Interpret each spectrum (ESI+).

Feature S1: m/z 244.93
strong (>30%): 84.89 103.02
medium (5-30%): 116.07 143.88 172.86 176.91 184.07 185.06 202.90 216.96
Reads as inorganic or metal-containing ion. Estimated probability 0.65. Retention 242 s.

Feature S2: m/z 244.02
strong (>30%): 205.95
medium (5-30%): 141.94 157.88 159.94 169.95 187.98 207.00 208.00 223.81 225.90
Reads as inorganic or metal-containing ion. Estimated probability 0.65. Retention 191 s.

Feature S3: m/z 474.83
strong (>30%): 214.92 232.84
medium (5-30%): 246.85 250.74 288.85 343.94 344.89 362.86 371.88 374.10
Reads as inorganic or metal-containing ion. Estimated probability 0.65. Retention 229 s.

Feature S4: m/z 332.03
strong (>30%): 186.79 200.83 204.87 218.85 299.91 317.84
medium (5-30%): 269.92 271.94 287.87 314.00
Reads as inorganic or metal-containing ion. Estimated probability 0.65. Retention 207 s.

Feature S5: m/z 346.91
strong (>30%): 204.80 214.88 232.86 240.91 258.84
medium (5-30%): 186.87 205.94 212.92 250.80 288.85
Reads as inorganic or metal-containing ion. Estimated probability 0.65. Retention 240 s.

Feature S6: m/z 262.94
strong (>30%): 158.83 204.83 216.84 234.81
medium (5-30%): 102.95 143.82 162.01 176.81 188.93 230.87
Reads as inorganic or metal-containing ion. Estimated probability 0.65. Retention 240 s.

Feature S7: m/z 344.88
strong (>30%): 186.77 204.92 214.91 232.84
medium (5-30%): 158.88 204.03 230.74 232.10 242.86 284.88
Reads as inorganic or metal-containing ion. Estimated probability 0.65. Retention 231 s.

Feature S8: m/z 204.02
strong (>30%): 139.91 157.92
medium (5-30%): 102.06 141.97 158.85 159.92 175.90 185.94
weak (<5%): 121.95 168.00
Reads as inorganic or metal-containing ion. Estimated probability 0.65. Retention 214 s.

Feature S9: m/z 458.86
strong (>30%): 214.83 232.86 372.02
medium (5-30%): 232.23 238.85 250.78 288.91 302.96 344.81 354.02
Reads as inorganic or metal-containing ion. Estimated probability 0.65. Retention 240 s.

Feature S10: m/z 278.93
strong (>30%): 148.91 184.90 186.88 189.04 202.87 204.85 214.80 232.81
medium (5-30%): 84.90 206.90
Reads as inorganic or metal-containing ion. Estimated probability 0.65. Retention 188 s.

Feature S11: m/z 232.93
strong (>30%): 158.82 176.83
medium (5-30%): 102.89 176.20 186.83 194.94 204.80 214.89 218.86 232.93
Reads as inorganic or metal-containing ion. Estimated probability 0.65. Retention 229 s.

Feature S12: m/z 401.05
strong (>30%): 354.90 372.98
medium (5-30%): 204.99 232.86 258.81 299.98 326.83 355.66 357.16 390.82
Reads as inorganic or metal-containing ion. Estimated probability 0.65. Retention 229 s.

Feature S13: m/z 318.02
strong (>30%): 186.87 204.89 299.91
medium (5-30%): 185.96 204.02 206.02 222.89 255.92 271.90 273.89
Reads as inorganic or metal-containing ion. Estimated probability 0.65. Retention 206 s.

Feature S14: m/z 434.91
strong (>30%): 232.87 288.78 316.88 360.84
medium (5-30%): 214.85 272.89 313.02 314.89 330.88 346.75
Reads as inorganic or metal-containing ion. Estimated probability 0.65. Retention 240 s.

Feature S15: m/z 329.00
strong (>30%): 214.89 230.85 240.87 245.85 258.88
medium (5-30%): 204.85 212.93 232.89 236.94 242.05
Reads as inorganic or metal-containing ion. Estimated probability 0.65. Retention 234 s.

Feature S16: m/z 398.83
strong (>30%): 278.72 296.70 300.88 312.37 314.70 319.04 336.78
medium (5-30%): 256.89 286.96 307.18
Reads as inorganic or metal-containing ion. Estimated probability 0.65. Retention 189 s.

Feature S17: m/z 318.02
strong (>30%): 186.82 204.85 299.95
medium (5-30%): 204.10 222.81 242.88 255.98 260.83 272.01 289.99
Reads as inorganic or metal-containing ion. Estimated probability 0.65. Retention 232 s.

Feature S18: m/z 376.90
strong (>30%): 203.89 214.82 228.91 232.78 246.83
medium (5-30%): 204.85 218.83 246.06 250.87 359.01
Reads as inorganic or metal-containing ion. Estimated probability 0.65. Retention 209 s.

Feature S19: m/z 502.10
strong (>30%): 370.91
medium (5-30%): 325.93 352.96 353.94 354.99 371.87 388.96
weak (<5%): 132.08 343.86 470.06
Reads as inorganic or metal-containing ion. Estimated probability 0.65. Retention 211 s.

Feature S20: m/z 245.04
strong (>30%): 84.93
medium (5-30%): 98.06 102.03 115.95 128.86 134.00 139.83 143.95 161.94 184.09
Reads as inorganic or metal-containing ion. Estimated probability 0.65. Retention 232 s.

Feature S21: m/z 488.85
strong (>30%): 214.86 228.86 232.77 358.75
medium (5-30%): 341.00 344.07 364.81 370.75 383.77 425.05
Reads as inorganic or metal-containing ion. Estimated probability 0.65. Retention 242 s.

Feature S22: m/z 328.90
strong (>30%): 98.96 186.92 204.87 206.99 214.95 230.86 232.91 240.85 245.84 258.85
Reads as inorganic or metal-containing ion. Estimated probability 0.65. Retention 245 s.

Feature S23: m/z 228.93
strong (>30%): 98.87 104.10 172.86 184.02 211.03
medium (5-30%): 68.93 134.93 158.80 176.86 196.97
Reads as inorganic or metal-containing ion. Estimated probability 0.65. Retention 204 s.

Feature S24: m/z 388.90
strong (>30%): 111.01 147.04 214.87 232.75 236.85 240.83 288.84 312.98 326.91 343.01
Reads as inorganic or metal-containing ion. Estimated probability 0.65. Retention 242 s.

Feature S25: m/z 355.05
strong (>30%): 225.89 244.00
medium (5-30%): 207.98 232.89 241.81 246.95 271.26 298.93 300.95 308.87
Reads as inorganic or metal-containing ion. Estimated probability 0.65. Retention 223 s.

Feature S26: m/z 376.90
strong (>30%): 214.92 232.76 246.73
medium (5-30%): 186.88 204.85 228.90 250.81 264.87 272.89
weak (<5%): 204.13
Reads as inorganic or metal-containing ion. Estimated probability 0.65. Retention 230 s.

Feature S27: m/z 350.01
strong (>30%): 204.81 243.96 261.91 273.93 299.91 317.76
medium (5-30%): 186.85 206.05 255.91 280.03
Reads as inorganic or metal-containing ion. Estimated probability 0.65. Retention 193 s.

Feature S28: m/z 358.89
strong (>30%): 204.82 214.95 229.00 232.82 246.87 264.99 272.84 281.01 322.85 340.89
Reads as inorganic or metal-containing ion. Estimated probability 0.65. Retention 244 s.

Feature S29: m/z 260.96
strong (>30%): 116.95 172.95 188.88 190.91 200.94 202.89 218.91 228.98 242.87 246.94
Reads as inorganic or metal-containing ion. Estimated probability 0.65. Retention 243 s.

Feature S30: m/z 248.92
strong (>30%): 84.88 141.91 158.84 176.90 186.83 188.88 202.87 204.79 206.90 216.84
Reads as inorganic or metal-containing ion. Estimated probability 0.65. Retention 188 s.

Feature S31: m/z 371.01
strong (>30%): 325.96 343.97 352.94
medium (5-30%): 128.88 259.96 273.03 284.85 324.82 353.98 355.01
Reads as inorganic or metal-containing ion. Estimated probability 0.65. Retention 212 s.

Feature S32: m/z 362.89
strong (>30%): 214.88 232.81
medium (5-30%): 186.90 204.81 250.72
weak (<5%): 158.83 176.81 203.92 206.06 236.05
Reads as inorganic or metal-containing ion. Estimated probability 0.65. Retention 226 s.

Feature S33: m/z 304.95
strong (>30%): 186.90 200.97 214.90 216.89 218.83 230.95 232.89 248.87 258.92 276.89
Reads as inorganic or metal-containing ion. Estimated probability 0.65. Retention 241 s.

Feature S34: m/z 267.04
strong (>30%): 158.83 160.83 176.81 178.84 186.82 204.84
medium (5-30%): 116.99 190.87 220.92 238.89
Reads as inorganic or metal-containing ion. Estimated probability 0.65. Retention 189 s.

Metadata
Source given for the study: grassland soil
MS platform: Orbitrap Fusion
Preparation in this study: Soil extracted with water; analysed by LC-MS on an Orbitrap Fusion.
Study design: Water extract of grassland soil from a prairie biological station was analysed by LC-MS as a tutorial dataset.
Sample: extract: water; method: Orbitrap Fusion; setting: prairie grassland; material: soil
Title: Konza Prairie soil LCMS analysis
Tags: soil, metals, grassland
